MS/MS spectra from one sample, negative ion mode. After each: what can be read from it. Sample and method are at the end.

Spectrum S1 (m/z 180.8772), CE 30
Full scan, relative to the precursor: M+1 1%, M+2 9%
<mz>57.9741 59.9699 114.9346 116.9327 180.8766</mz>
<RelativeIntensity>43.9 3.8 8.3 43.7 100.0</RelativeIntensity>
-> Likely inorganic or metal-containing ion. Confidence 0.80. RT 1.1 min.

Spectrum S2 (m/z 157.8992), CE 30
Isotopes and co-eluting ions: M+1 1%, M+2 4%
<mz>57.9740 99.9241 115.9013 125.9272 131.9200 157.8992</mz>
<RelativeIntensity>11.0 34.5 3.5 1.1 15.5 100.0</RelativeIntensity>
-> Likely inorganic or metal-containing ion. Confidence 0.80. RT 1.1 min.

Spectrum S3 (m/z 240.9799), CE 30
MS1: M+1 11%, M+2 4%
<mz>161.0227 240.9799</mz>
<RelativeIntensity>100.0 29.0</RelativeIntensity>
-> [M-H]- of C9H6O6S; a weak lead is Umbelliferone sulfate, O=c1ccc2ccc(OS(=O)(=O)O)cc2o1 or something close to it. Confidence 0.53. RT 1.2 min.
Fragment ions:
- 240.9799 C9H5O6S- (precursor)
- 161.0227 C9H5O3- (loss of SO3)
Chance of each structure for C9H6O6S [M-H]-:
- Umbelliferone sulfate, O=c1ccc2ccc(OS(=O)(=O)O)cc2o1 0.43
- not listed 0.57

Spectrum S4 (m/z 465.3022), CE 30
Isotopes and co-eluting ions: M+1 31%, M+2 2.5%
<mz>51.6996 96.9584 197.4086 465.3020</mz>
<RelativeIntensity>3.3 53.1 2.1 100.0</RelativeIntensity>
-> Likely formula C27H46O4S ([M-H]-, ion C27H45O4S-). Likely class: Steroids and steroid derivatives. A better scan would help confirm this. Confidence 0.86. RT 1.2 min.
Fragment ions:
- 465.3020 C27H45O4S- (precursor)
- 96.9584 HO4S-
Chance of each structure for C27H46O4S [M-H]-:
- cholesterol sulfate, CC(C)CCCC(C)C1CCC2C3CC=C4CC(OS(=O)(=O)O)CCC4(C)C3CCC12C 0.35
- CC(CCC(C)(C)C)C1CCC2C3CC=C4CC(OS(=O)(=O)O)CCC4(C)C3CCC12C 0.10
- CC(C)CCCC(C)C1CC2C3CC=C4CC(OS(=O)(=O)O)CCC4(C)C3CCC2(C)C1 0.09
- CC(C)CCCC(C)C1CCC2C3CC=C4CCCC(OS(=O)(=O)O)C4(C)C3CCC12C 0.06
- CCCCCCCCC1CCC2C3CC=C4CC(OS(=O)(=O)O)CCC4(C)C3CCC12C 0.04
- not listed 0.36

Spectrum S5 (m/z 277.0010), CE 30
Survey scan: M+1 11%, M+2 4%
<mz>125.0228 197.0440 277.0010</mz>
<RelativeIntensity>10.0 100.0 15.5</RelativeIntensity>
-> Likely formula C9H10O8S ([M-H]-, ion C9H9O8S-). Confidence 0.70. RT 1.2 min.
Fragment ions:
- 277.0010 C9H9O8S- (precursor)
- 197.0440 C9H9O5- (loss of SO3)
- 125.0228 C6H5O3-
Chance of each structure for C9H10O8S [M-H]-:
- Ethyl gallate 3-sulfate, CCOC(=O)c1cc(O)c(O)c(OS(=O)(=O)O)c1 0.12
- 2-hydroxy-3-[4-hydroxy-3-(sulfooxy)phenyl]propanoic acid, O=C(O)C(O)Cc1ccc(O)c(OS(=O)(=O)O)c1 0.05
- not listed 0.83

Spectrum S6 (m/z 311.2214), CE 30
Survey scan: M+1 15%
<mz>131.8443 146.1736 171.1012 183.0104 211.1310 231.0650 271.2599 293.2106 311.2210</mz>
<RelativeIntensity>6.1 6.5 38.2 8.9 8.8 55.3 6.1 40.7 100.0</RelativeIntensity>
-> Composition C18H31O4-; not identified further. Confidence 0.98. RT 1.2 min.
Fragment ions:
- 311.2210 C18H31O4- (precursor)
- 293.2106 C18H29O3- (loss of H2O)
- 211.1310 C12H19O3-
- 171.1012 C9H15O3-

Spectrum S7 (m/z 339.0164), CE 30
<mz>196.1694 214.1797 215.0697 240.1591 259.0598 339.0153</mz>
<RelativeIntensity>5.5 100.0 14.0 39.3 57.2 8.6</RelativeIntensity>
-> Likely formula C14H12O8S ([M-H]-, ion C14H11O8S-). Much of the strong signal is not assigned to this ion. The spectrum may be mixed. RT 1.2 min.

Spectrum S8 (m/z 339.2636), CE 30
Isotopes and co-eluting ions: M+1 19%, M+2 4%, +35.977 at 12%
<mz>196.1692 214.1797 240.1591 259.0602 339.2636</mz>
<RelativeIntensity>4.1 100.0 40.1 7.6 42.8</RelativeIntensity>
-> [M-H]- of C19H36N2O3; probably CUDA (internal standard), O=C(O)CCCCCCCCCCCNC(=O)NC1CCCCC1 or a near isomer. Confidence 0.75. RT 1.2 min.
Fragment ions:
- 339.2636 C19H35N2O3- (precursor)
- 240.1591 C13H22NO3- (loss of C6H13N)
- 214.1797 C12H24NO2-
- 196.1692 C12H22NO-
Chance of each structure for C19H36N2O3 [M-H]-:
- CUDA (internal standard), O=C(O)CCCCCCCCCCCNC(=O)NC1CCCCC1 0.75
- not listed 0.25

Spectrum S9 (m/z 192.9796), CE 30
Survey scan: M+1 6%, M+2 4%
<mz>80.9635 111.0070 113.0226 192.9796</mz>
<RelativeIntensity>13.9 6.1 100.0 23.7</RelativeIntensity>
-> Tentative composition C5H5O6S-. Confidence 0.64. RT 1.2 min.
Fragment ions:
- 192.9796 C5H5O6S- (precursor)
- 113.0226 C5H5O3- (loss of SO3)
- 111.0070 C5H3O3- (loss of H2O3S)
- 80.9635 HO3S-

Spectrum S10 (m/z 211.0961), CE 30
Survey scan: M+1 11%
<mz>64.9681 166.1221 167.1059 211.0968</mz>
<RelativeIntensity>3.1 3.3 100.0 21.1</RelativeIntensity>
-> Likely formula C11H16O4 ([M-H]-, ion C11H15O4-). Confidence 0.73. RT 1.2 min.
Fragment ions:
- 211.0968 C11H15O4- (precursor)
- 167.1059 C10H15O2- (loss of CO2)

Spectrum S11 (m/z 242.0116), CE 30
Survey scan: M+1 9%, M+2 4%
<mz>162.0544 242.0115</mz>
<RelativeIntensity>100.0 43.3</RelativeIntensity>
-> Likely formula C9H9NO5S ([M-H]-, ion C9H8NO5S-). Confidence 0.84. RT 1.2 min.
Fragment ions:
- 242.0115 C9H8NO5S- (precursor)
- 162.0544 C9H8NO2- (loss of SO3)

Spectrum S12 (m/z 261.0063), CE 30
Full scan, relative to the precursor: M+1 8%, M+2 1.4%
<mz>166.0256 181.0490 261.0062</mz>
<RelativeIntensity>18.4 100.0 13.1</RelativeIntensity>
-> Likely formula C9H10O7S ([M-H]-, ion C9H9O7S-). Confidence 0.87. RT 1.3 min.
Fragment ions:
- 261.0062 C9H9O7S- (precursor)
- 181.0490 C9H9O4- (loss of SO3)

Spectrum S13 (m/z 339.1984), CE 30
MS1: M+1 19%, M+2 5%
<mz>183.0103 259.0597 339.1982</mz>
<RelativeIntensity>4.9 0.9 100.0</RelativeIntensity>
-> Likely formula C19H32O3S ([M-H]-, ion C19H31O3S-). A better scan would help confirm this. Confidence 0.81. RT 1.3 min.
Fragment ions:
- 339.1982 C19H31O3S- (precursor)
- 183.0103 C8H7O3S-

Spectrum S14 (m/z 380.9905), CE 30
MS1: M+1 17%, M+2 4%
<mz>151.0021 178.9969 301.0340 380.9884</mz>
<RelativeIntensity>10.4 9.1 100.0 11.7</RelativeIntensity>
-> [M-H]- of C15H10O10S; a weak lead is quercetin 3'-sulfate, O=c1c(O)c(-c2ccc(O)c(OS(=O)(=O)O)c2)oc2cc(O)cc(O)c12 or something close to it. Likely class: Flavonoids. Confidence 0.52. RT 1.3 min.
Fragment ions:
- 380.9884 C15H9O10S- (precursor)
- 301.0340 C15H9O7- (loss of SO3)
Chance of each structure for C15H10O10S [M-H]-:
- Quercetin 3-O-sulfate, O=c1c(OS(=O)(=O)O)c(-c2ccc(O)c(O)c2)oc2cc(O)cc(O)c12 0.30
- quercetin 3'-sulfate, O=c1c(O)c(-c2ccc(O)c(OS(=O)(=O)O)c2)oc2cc(O)cc(O)c12 0.19
- O=c1c(O)c(-c2ccc(OS(=O)(=O)O)c(O)c2)oc2cc(O)cc(O)c12 0.11
- not listed 0.40

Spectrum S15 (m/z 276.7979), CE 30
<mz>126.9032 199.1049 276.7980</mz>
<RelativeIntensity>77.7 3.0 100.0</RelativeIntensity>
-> Likely inorganic or metal-containing ion. Confidence 0.65. RT 1.3 min.

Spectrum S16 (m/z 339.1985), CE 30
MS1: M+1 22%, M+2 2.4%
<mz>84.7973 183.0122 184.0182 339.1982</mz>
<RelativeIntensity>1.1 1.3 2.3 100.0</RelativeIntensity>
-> Likely formula C19H32O3S ([M-H]-, ion C19H31O3S-). RT 1.3 min.

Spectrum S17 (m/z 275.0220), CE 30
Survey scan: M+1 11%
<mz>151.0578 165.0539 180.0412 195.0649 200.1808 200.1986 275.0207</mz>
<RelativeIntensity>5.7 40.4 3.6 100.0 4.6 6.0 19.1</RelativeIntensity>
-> Likely formula C10H12O7S ([M-H]-, ion C10H11O7S-). Confidence 0.75. RT 1.3 min.
Fragment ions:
- 275.0207 C10H11O7S- (precursor)
- 195.0649 C10H11O4- (loss of SO3)
- 165.0539 C9H9O3-

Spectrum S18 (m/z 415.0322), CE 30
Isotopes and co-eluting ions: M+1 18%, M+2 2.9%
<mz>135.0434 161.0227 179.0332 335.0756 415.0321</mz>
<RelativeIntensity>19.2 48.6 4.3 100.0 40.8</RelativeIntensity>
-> Tentative composition C16H15O11S-. Confidence 0.58. RT 1.4 min.
Fragment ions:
- 415.0321 C16H15O11S- (precursor)
- 335.0756 C16H15O8- (loss of SO3)
- 179.0332 C9H7O4-
- 161.0227 C9H5O3-
- 135.0434 C8H7O2-
Chance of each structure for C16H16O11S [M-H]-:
- O=C(C=Cc1ccc(O)c(O)c1)OC1CC(C(=O)O)=CC(O)C1OS(=O)(=O)O 0.27
- not listed 0.73

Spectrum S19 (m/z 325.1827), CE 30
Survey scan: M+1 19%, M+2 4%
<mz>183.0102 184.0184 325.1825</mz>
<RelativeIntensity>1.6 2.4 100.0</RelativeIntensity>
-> [M-H]- of C18H30O3S; a weak lead is 4-dodecan-2-ylbenzenesulfonic acid, CCCCCCCCCCC(C)c1ccc(S(=O)(=O)O)cc1 or something close to it. Likely class: Benzene and substituted derivatives. Confidence 0.52. RT 1.4 min.
Fragment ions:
- 325.1825 C18H29O3S- (precursor)
- 183.0102 C8H7O3S-
Chance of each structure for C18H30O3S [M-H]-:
- 4-dodecan-2-ylbenzenesulfonic acid, CCCCCCCCCCC(C)c1ccc(S(=O)(=O)O)cc1 0.38
- 4-dodecan-3-ylbenzenesulfonic acid, CCCCCCCCCC(CC)c1ccc(S(=O)(=O)O)cc1 0.10
- not listed 0.52

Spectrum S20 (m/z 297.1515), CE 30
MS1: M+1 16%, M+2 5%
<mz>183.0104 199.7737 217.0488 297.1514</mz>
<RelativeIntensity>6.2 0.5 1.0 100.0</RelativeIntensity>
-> Tentative composition C16H25O3S-. Confidence 0.50. RT 1.4 min.
Fragment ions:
- 297.1514 C16H25O3S- (precursor)
- 183.0104 C8H7O3S-

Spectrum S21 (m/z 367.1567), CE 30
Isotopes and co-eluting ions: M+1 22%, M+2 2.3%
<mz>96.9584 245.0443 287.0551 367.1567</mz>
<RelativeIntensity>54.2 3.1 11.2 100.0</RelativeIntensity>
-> [M-H]- of C19H28O5S; best candidate, uncertain: dehydroepiandrosterone sulfate, CC12CCC3C(CC=C4CC(OS(=O)(=O)O)CCC43C)C1CCC2=O. Likely class: Steroids and steroid derivatives. Confidence 0.58. RT 1.4 min.
Fragment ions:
- 367.1567 C19H27O5S- (precursor)
- 245.0443 C10H13O5S-
- 96.9584 HO4S-
Chance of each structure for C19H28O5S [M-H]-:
- dehydroepiandrosterone sulfate, CC12CCC3C(CC=C4CC(OS(=O)(=O)O)CCC43C)C1CCC2=O 0.58
- CC1CC2C(CC=C3CC(OS(=O)(=O)O)CCC32C)C2CCC(=O)C12 0.07
- CC12CCCCC1=CCC1C2CCC2(COS(=O)(=O)O)C(=O)CCC12 0.04
- not listed 0.31

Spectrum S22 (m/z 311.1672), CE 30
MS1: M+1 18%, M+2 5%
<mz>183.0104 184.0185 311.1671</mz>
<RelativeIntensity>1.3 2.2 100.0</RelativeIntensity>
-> Likely formula C17H28O3S ([M-H]-, ion C17H27O3S-). Likely class: Benzene and substituted derivatives. Confidence 0.99. RT 1.4 min.
Fragment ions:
- 311.1671 C17H27O3S- (precursor)
- 183.0104 C8H7O3S-
Chance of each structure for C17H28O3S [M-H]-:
- 4-undecan-2-ylbenzenesulfonic acid, CCCCCCCCCC(C)c1ccc(S(=O)(=O)O)cc1 0.19
- not listed 0.81

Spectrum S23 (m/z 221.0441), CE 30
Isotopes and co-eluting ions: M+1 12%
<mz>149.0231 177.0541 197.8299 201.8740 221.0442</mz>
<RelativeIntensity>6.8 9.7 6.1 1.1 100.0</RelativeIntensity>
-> Likely formula C11H10O5 ([M-H]-, ion C11H9O5-). Confidence 0.72. RT 1.4 min.
Fragment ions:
- 221.0442 C11H9O5- (precursor)
- 177.0541 C10H9O3- (loss of CO2)
- 149.0231 C8H5O3- (loss of C3H4O2)
Chance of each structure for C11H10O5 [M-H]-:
- 2-(8-hydroxy-4-oxo-2,3-dihydrochromen-6-yl)acetic acid, O=C(O)Cc1cc(O)c2c(c1)C(=O)CCO2 0.07
- Ochratoxin beta, CC1Cc2ccc(C(=O)O)c(O)c2C(=O)O1 0.04
- CC1CC(=O)c2cc(C(=O)O)cc(O)c2O1 0.03
- not listed 0.86

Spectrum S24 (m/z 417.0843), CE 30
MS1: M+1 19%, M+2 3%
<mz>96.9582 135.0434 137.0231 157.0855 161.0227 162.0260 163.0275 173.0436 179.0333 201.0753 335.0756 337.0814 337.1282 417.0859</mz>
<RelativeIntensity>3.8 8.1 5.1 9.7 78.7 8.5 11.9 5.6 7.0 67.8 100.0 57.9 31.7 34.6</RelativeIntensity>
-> Precursor loses SO3 to 337.1282. Ranked ion formulas (unconfirmed): C18H17N4O6S- (99% of fragment height). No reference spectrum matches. RT 1.4 min.

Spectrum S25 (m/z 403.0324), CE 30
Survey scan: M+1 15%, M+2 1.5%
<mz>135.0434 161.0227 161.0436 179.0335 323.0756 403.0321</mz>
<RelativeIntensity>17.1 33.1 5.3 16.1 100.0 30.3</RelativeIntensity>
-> Tentative composition C15H15O11S-. Confidence 0.64. RT 1.4 min.
Fragment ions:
- 403.0321 C15H15O11S- (precursor)
- 323.0756 C15H15O8- (loss of SO3)
- 179.0335 C9H7O4-
- 161.0436 C6H9O5-
- 161.0227 C9H5O3-
- 135.0434 C8H7O2-
Chance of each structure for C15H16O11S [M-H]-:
- O=C(C=Cc1ccc(O)c(O)c1)OCC(O)C1CC(OS(=O)(=O)O)C(=O)O1 (in silico) 0.07
- O=C(C=Cc1ccc(O)c(O)c1)OCC(OS(=O)(=O)O)C1CC(O)C(=O)O1 (in silico) 0.03
- not listed 0.90

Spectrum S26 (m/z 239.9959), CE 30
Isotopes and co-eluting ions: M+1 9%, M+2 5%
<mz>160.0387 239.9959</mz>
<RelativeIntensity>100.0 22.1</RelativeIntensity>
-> Likely formula C9H7NO5S ([M-H]-, ion C9H6NO5S-). A better scan would help confirm this. Confidence 0.80. RT 1.4 min.
Fragment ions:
- 239.9959 C9H6NO5S- (precursor)
- 160.0387 C9H6NO2- (loss of SO3)

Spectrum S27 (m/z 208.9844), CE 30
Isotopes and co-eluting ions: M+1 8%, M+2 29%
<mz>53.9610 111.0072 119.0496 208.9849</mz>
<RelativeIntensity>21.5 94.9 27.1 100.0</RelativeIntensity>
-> [M+Cl]- of C6H6O6; best candidate, uncertain: Dehydroascorbic acid, O=C1OC(C(O)CO)C(=O)C1=O. This ion alone may not settle the call. Confidence 0.53. RT 1.4 min.
Fragment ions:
- 208.9849 C6H6ClO6- (precursor)
- 111.0072 C5H3O3- (loss of CH3ClO3)

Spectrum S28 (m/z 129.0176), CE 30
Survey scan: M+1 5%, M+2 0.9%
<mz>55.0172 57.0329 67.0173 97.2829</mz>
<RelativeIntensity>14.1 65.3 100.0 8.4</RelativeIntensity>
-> Likely formula C5H6O4 ([M-H]-, ion C5H5O4-). Confidence 0.98. RT 1.4 min.
Fragment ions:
- 67.0173 C4H3O- (loss of CH2O3)
- 57.0329 C3H5O- (loss of C2O3)
- 55.0172 C3H3O- (loss of C2H2O3)
Chance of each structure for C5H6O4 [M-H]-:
- 3-hydroxy-2,3-dihydrofuran-5-carboxylic acid, O=C(O)C1=CC(O)CO1 0.07
- 5-hydroxy-5-(hydroxymethyl)furan-2-one, O=C1C=CC(O)(CO)O1 0.05
- O=C(O)C(O)=CC=CO (in silico) 0.03
- not listed 0.85

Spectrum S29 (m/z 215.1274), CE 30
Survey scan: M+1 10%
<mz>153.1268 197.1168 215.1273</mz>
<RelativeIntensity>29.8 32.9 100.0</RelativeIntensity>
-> Likely formula C11H20O4 ([M-H]-, ion C11H19O4-). Confidence 1.00. RT 1.4 min.
Fragment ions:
- 215.1273 C11H19O4- (precursor)
- 197.1168 C11H17O3- (loss of H2O)
- 153.1268 C10H17O- (loss of CH2O3)
Chance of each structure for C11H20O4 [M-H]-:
- Undecanedioic acid, O=C(O)CCCCCCCCCC(=O)O 0.28
- not listed 0.72

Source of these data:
Instrument: Thermo Q Exactive Plus Orbitrap
Sample metadata: run type: pooled QC; method: HILIC, negative mode; material: Jejunum
Study: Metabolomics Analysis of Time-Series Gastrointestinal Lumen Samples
